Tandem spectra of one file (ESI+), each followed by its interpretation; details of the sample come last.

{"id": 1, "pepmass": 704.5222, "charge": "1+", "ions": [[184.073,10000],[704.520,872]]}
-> Likely the lipid PC 30:1 (C38H74NO8P, [M+H]+). A better scan would help confirm this. Confidence 0.79.
Assigned peaks: 184.073: C5H15NO4P+ | 704.520: precursor

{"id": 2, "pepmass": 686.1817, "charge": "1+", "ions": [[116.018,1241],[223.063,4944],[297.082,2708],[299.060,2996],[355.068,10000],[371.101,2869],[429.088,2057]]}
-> Reads as siloxane background ion. Confidence 0.95.

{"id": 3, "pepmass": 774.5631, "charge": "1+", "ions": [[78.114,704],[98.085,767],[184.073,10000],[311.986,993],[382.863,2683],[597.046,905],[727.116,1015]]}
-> Likely the lipid PC 34:2;O (C42H80NO9P, [M+H]+). Confidence 0.80.
Assigned peaks: 184.073: C5H15NO4P+

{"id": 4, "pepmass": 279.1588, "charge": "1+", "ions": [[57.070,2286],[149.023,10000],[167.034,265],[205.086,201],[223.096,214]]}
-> Tentatively Dibutyl phthalate, CCCCOC(=O)c1ccccc1C(=O)OCCCC or a related isomer (C16H22O4, [M+H]+). Class: Benzene and substituted derivatives. Confidence 0.55.
Assigned peaks: 57.070: C4H9+ | 149.023: C8H5O3+
Possible structures for C16H22O4 [M+H]+ (probability): Dibutyl phthalate, CCCCOC(=O)c1ccccc1C(=O)OCCCC, p=0.55 | Diisobutyl phthalate, CC(C)COC(=O)c1ccccc1C(=O)OCC(C)C, p=0.11 | none of these, p=0.34

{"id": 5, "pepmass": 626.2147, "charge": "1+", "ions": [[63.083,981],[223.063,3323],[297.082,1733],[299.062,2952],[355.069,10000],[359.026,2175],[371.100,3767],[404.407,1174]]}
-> Reads as siloxane background ion. Confidence 0.95.

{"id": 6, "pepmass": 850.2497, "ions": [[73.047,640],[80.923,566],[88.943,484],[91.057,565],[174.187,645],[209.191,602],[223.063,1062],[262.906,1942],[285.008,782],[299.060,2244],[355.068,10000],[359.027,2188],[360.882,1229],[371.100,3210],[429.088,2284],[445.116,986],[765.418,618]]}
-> Reads as siloxane background ion. Confidence 0.95.

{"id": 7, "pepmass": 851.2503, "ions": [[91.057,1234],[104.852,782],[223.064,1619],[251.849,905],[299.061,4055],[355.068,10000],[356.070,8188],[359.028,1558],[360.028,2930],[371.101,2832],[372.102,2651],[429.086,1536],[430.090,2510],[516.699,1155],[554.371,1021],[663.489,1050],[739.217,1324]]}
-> Reads as siloxane background ion. Confidence 0.95.

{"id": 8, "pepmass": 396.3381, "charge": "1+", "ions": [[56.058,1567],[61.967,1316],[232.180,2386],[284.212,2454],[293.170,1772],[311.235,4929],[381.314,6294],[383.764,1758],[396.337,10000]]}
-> Ranked ion formulas (unconfirmed): C26H42N3+ (61% of fragment height).

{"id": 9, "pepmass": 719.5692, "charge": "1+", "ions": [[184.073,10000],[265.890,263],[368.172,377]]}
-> C39H80N2O7P+; most likely C39H79N2O7P as [M+H]+. No structure assigned. Confidence 0.81.
Assigned peaks: 184.073: C5H15NO4P+

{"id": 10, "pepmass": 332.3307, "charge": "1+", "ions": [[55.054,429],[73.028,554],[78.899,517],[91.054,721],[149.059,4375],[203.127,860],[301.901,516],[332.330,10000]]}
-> Tentative composition C23H42N+.

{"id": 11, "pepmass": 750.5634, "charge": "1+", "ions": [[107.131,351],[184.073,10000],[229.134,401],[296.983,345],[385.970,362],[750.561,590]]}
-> C40H81NO9P+; most likely C40H80NO9P as [M+H]+. No structure assigned. Confidence 0.81.
Assigned peaks: 184.073: C5H15NO4P+ | 750.561: precursor
Possible structures for C40H81NO9P [M]+ (probability): CCCCCCCCCCCCCCCC(=O)OC(C(=O)CCCCCCCCCCCCCCC)C(COP(=O)(O)OCC[N+](C)(C)C)OO, p=0.12 | none of these, p=0.88

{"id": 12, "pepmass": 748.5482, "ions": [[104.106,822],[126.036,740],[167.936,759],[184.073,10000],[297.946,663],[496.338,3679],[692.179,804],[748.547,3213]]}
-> A weak lead: PC 32:1;O, C40H78NO9P, [M+H]+. Confidence 0.59.
Assigned peaks: 104.106: C5H14NO+ | 184.073: C5H15NO4P+ | 496.338: C24H51NO7P+ | 748.547: precursor

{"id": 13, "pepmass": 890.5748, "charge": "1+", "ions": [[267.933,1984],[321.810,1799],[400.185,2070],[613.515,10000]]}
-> Likely the lipid PI 37:4 (C46H81O13P, [M+NH4]+). Confidence 0.81.
Assigned peaks: 267.933: CH3NO13P+ | 613.515: C40H69O4+

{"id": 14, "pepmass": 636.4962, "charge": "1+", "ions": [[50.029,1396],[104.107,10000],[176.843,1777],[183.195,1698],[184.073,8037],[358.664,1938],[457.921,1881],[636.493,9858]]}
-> C34H71NO7P+; most likely C34H70NO7P as [M+H]+. No structure assigned. Confidence 0.80.
Assigned peaks: 104.107: C5H14NO+ | 184.073: C5H15NO4P+ | 636.493: precursor

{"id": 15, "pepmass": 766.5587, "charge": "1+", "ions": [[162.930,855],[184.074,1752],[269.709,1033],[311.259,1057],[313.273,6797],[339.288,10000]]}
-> C40H81NO10P+; most likely C40H77O10P as [M+NH4]+. No structure assigned. Confidence 0.72.
Assigned peaks: 311.259: C22H33N+• | 313.273: C19H37O3+ | 339.288: C21H39O3+

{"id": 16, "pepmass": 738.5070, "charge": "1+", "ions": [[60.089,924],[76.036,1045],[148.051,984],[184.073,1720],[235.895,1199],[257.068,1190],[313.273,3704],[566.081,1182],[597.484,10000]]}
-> Ion formula C41H73NO8P+; adduct and structure open.

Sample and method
Organism or sample type: Homo sapiens
Instrument: Thermo Q Exactive Orbitrap
Preparation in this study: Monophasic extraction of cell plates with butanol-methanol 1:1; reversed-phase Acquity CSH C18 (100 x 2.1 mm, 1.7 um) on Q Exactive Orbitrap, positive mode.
Sample: strain: CWR22res; extract: butanol-methanol 1:1; material: prostate cancer cells; genotype: THEM6 overexpression; condition: CWR22res_T6_OE
Title: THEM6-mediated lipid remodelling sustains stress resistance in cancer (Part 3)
